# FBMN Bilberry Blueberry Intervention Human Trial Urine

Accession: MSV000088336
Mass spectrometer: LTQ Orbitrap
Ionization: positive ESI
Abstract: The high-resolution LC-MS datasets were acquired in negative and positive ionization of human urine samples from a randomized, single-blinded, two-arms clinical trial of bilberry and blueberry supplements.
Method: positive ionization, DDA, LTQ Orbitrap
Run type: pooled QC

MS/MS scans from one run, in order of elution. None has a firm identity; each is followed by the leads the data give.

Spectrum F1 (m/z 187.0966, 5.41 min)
169.0859=100% [C9H13O3+ (loss of H2O)]
141.0911=25% [C8H13O2+ (loss of CH2O2)]
170.0813=21%
91.1292=17%
143.0406=16%
91.0961=15%
91.1024=14%
91.1222=13%
160.1116=12%
170.0963=10%
88.8652=9%
70.9213=9%
91.0778=9%
159.0806=8%
169.1191=8%
91.0713=8%
141.1026=8%
51.9666=7%
76.9250=6%
85.8864=6%
91.1096=6%
108.9794=5%
What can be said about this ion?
Best ion formula, uncertain: C9H15O4+.

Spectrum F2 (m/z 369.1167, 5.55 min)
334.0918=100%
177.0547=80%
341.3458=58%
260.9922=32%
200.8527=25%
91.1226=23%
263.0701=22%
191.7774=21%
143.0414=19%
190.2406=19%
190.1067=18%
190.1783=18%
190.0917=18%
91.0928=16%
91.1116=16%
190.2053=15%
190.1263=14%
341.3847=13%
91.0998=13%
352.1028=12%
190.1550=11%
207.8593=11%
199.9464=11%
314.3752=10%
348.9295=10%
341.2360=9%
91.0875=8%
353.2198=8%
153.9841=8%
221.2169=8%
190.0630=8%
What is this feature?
Best ion formula, uncertain: C17H21O9+. A better scan would help confirm this. Some main peaks are unassigned, so the spectrum may be mixed.

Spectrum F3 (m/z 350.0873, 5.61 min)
174.0550=100% [C10H8NO2+]
341.3381=16%
332.0750=8% [C16H14NO7+ (loss of H2O)]
91.1066=8%
143.0375=7%
263.0793=6%
200.8488=6%
91.1128=6%
91.1252=6%
190.1405=6%
190.0832=6%
207.8647=5%
91.0870=5%
191.7739=5%
190.0632=5%
190.1194=5%
91.0809=4%
199.9484=4%
286.1985=4%
190.2151=4%
190.1951=4%
307.6869=4%
88.8665=4%
314.3336=3%
341.2227=3%
190.1796=3%
341.3928=3%
241.0286=2%
237.0368=2%
190.2370=2%
306.0768=2%
331.8591=2%
290.1362=2%
100.1023=2%
280.2158=2%
96.0135=2%
Annotation?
Best ion formula, uncertain: C16H16NO8+.

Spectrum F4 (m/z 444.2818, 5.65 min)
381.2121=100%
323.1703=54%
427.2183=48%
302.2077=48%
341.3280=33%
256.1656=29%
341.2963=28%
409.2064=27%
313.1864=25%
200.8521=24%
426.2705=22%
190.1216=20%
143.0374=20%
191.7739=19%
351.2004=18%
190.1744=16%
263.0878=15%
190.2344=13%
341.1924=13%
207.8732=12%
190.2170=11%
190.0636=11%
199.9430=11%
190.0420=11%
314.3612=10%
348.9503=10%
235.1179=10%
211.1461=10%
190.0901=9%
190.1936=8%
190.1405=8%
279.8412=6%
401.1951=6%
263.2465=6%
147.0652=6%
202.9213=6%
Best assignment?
Best ion formula, uncertain: C20H38N5O6+. A better scan would help confirm this.

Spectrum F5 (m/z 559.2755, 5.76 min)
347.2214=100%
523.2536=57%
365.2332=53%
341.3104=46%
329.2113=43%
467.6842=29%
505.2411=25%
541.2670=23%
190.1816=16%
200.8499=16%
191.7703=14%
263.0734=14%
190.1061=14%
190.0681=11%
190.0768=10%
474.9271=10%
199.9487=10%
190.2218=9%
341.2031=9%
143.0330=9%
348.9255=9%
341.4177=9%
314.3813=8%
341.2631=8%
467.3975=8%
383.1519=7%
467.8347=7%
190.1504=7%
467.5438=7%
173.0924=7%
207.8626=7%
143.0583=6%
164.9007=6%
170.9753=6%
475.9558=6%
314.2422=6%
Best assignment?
The ion is C27H43O12+. A better scan would help confirm this.

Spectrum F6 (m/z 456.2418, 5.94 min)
438.2309=100% [C23H36NO5S+ (loss of H2O)]
299.2004=90% [C20H27O2+]
317.2112=58% [C20H29O3+]
351.1994=45%
281.1903=36% [C20H25O+]
333.1884=30% [C20H29O2S+]
439.2146=24% [C23H35O6S+ (loss of NH3)]
341.3621=18%
263.1792=17% [C20H23+]
273.1855=13%
341.3293=13%
143.0355=12%
263.0950=11% [C11H19O5S+]
349.1809=11%
259.1697=10%
439.1261=9%
190.1953=9%
171.1160=9% [C13H15+]
190.1608=8%
191.7713=8%
237.1628=8% [C18H21+]
190.0860=7% [C11H12NO2+]
200.8481=7%
255.1729=7% [C18H23O+]
190.1208=7%
190.2397=7%
251.1101=6% [C14H19O2S+]
253.1228=6%
353.2043=6%
190.2080=6%
199.9487=6%
315.1794=6% [C16H27O6+]
207.8673=5%
148.0428=5% [C5H10NO2S+]
201.1275=5% [C14H17O+]
241.1594=5%
Annotation?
Likely formula C23H37NO6S ([M+H]+, ion C23H38NO6S+).

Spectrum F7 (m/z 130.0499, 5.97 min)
84.0443=100% [C4H6NO+ (loss of CH2O2)]
91.1179=6%
91.1122=5%
102.0548=4%
91.1072=3%
91.0932=3%
91.1025=2%
70.9211=2%
51.9633=2%
51.9660=2%
91.0816=2%
91.1268=2%
91.1228=2%
91.0895=2%
62.9838=2%
51.9705=2%
What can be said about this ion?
Likely formula C5H7NO3 ([M+H]+, ion C5H8NO3+).
Ranked candidates for C5H7NO3 [M+H]+: 0.04 Pyroglutamic acid, O=C1CCC(C(=O)O)N1 | 0.04 3-imino-4-oxopentanoic acid, CC(=O)C(=N)CC(=O)O | 0.04 4-Oxoproline, O=C1CNC(C(=O)O)C1 | 0.88 other

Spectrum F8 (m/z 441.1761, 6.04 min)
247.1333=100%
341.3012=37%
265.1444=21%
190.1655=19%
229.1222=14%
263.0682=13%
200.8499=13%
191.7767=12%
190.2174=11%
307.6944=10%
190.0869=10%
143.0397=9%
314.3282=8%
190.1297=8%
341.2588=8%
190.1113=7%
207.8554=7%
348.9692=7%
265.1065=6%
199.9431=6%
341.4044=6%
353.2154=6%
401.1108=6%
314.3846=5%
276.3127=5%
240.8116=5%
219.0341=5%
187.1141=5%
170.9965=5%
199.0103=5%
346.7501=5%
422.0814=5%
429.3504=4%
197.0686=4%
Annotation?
Best ion formula, uncertain: C21H29O10+. A better scan would help confirm this.

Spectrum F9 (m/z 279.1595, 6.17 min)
261.1489=100% [C16H21O3+ (loss of H2O)]
165.0910=43% [C10H13O2+]
190.1340=13% [C13H18O+•]
91.1040=11%
263.0797=10%
200.8508=10%
143.0429=9%
190.2277=9%
91.1100=9%
243.1373=8% [C16H19O2+ (loss of 2 H2O)]
191.7793=8%
190.0567=8%
91.1163=7%
149.0230=7% [C8H5O3+]
207.8652=7%
190.1911=7%
91.0807=6%
70.9212=6%
88.8649=5%
91.1242=5%
190.1141=5%
91.0911=5%
199.9451=5%
190.0832=4%
205.0843=4%
170.9743=4%
76.9258=4%
274.8541=4%
91.0627=3%
94.9699=3%
153.9557=3%
243.8329=3%
177.8882=3%
142.0648=3%
110.9923=3%
78.8893=2%
Which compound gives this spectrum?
Tentatively alpha-Cehc, Cc1c(C)c2c(c(C)c1O)CCC(C)(CCC(=O)O)O2 or a related isomer (C16H22O4, [M+H]+).
Ranked candidates for C16H22O4 [M+H]+: 0.41 alpha-Cehc, Cc1c(C)c2c(c(C)c1O)CCC(C)(CCC(=O)O)O2 | 0.03 alpha-tocopheronolactone, Cc1c(C)c(O)c(CCC2(C)CCC(=O)O2)c(C)c1O | 0.56 other

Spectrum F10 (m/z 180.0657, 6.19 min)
105.0334=100% [C7H5O+ (loss of C2H5NO2)]
162.0552=30% [C9H8NO2+ (loss of H2O)]
91.0851=9%
91.0910=8%
91.1090=8%
91.0781=8%
143.0290=6%
91.1162=6%
91.0586=5%
91.0697=4%
134.0602=4% [C8H8NO+ (loss of CH2O2)]
70.9212=4%
51.9661=4%
91.1021=4%
76.9174=3%
150.0278=3%
Annotation?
Likely formula C9H9NO3 ([M+H]+, ion C9H10NO3+). A better scan would help confirm this.
Ranked candidates for C9H9NO3 [M+H]+: 0.26 Hippuric acid, O=C(O)CNC(=O)c1ccccc1 | 0.74 other

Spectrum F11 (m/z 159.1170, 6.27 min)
117.0698=100% [C9H9+ (loss of C3H6)]
131.0856=42% [C10H11+ (loss of C2H4)]
143.0417=19%
91.1043=18%
91.0904=18%
91.0974=17%
91.0689=14%
91.0544=11% [C7H7+ (loss of C5H8)]
91.1260=11%
70.9213=11%
91.0728=10%
128.9503=10%
96.9605=9%
156.9900=9%
114.9712=8%
51.9687=8%
76.9246=8%
144.0907=7%
97.0089=6%
91.0632=5%
126.8638=5%
Identity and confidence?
Best ion formula, uncertain: C12H15+. A better scan would help confirm this.

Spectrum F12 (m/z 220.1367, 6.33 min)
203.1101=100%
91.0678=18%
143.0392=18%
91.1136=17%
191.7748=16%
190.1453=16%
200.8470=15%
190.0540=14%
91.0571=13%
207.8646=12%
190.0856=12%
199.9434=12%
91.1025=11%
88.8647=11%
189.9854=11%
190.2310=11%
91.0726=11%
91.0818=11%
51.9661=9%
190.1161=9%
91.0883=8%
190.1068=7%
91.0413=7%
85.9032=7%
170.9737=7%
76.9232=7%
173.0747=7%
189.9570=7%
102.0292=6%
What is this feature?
The ion is C10H22NO2S+. A better scan would help confirm this. Some main peaks are unassigned, so the spectrum may be mixed.

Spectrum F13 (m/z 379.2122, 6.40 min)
267.1743=100% [C19H23O+]
285.1852=46% [C19H25O2+ (loss of C2H6O4)]
343.1903=24% [C21H27O4+ (loss of 2 H2O)]
341.3391=14%
325.1803=10%
353.1931=9%
173.0647=6%
91.0805=6%
295.1698=6%
91.1294=5%
313.1814=5%
190.0517=5%
249.1639=5% [C19H21+]
91.0971=5%
91.1024=5%
200.8470=5%
263.0710=5%
190.0861=5%
307.1707=5%
190.1310=5%
143.0292=5%
207.8573=4%
190.2038=4%
91.0735=4%
190.1735=4%
91.1121=4%
91.1087=4%
314.2106=4%
199.9441=3%
91.0696=3%
361.2031=3%
314.2685=3%
91.0586=3%
190.0137=3%
189.9981=3%
341.2828=3%
What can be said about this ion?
Tentatively 6-beta-Hydroxycortisol, CC12CCC(=O)C=C1C(O)CC1C2C(O)CC2(C)C1CCC2(O)C(=O)CO (C21H30O6, [M+H]+). A better scan would help confirm this.
Ranked candidates for C21H30O6 [M+H]+: 0.53 6-beta-Hydroxycortisol, CC12CCC(=O)C=C1C(O)CC1C2C(O)CC2(C)C1CCC2(O)C(=O)CO | 0.07 CC12CC(O)C(=O)C=C1CCC1C2C(O)CC2(C)C1CCC2(O)C(=O)CO | 0.06 CC12CCC(=O)C=C1CCC1C2C(O)CC2(C)C1CC(O)C2(O)C(=O)CO | 0.34 other

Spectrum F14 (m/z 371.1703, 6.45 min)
149.1326=100% [C11H17+]
195.1381=46% [C12H19O2+]
177.1275=23% [C12H17O+]
213.1488=16% [C12H21O3+]
353.1596=15% [C18H25O7+ (loss of H2O)]
191.1066=10% [C12H15O2+]
341.3272=10%
355.0706=9%
91.0960=5%
167.1427=5% [C11H19O+]
91.0883=4%
159.1172=4% [C12H15+]
91.1030=4%
190.1963=4%
121.1013=4%
190.1047=4%
191.7737=4%
143.0381=3%
190.0358=3%
200.8519=3%
263.0666=3%
91.0644=2%
91.1079=2%
91.0710=2%
91.1237=2%
192.1097=2%
293.1371=2%
190.2184=2%
307.6878=2%
207.8544=2%
173.0967=2%
107.0859=2%
314.1125=2%
94.9665=2%
325.1630=2%
135.1164=2%
Which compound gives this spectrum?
Likely formula C18H26O8 ([M+H]+, ion C18H27O8+).

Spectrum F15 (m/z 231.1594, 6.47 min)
149.1326=100% [C11H17+ (loss of CH6O4)]
195.1380=89% [C12H19O2+ (loss of 2 H2O)]
213.1485=77% [C12H21O3+ (loss of H2O)]
177.1275=30% [C12H17O+ (loss of 3 H2O)]
91.0863=12%
200.8473=11%
143.0351=11%
91.1133=11%
191.7703=10%
190.0650=9%
70.9211=9%
213.1268=9%
91.0777=9%
207.8633=8%
91.1076=8%
190.0120=7%
88.8647=7%
190.0959=7%
190.1838=7%
190.2160=7%
91.1180=7%
91.0957=6%
190.0838=6%
199.9460=6%
190.1431=6%
190.0297=6%
167.1425=5% [C11H19O+ (loss of CH2O2 + H2O)]
189.9880=5%
169.0647=5%
91.0715=5%
51.9667=5%
190.1646=5%
91.0641=5%
91.1016=5%
91.0539=4% [C7H7+]
Identity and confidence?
Best ion formula, uncertain: C12H23O4+. This ion alone may not settle the call.

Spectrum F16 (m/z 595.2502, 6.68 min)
419.2181=100% [C25H32NaO4+]
305.1869=20% [C20H26NaO+]
341.3772=16%
293.1865=14% [C19H26NaO+]
180.1022=12%
467.6840=12%
572.1645=12%
190.1344=6%
200.8524=5%
190.0593=5%
191.7801=5%
190.1946=5%
263.0729=4% [C8H16NaO8+]
199.9464=4%
190.0401=4%
190.1574=4%
341.3235=4%
190.0956=4%
348.9182=3%
190.1766=3%
190.2196=3%
307.6989=3%
474.9159=3%
467.7553=3%
353.2202=3%
170.9711=3%
207.8607=3%
190.1155=3%
341.2710=3%
283.2953=3%
252.7658=2%
283.7818=2%
263.0415=2%
347.8353=2%
343.6943=2%
558.9951=2%
Best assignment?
Best ion formula, uncertain: C31H40NaO10+.
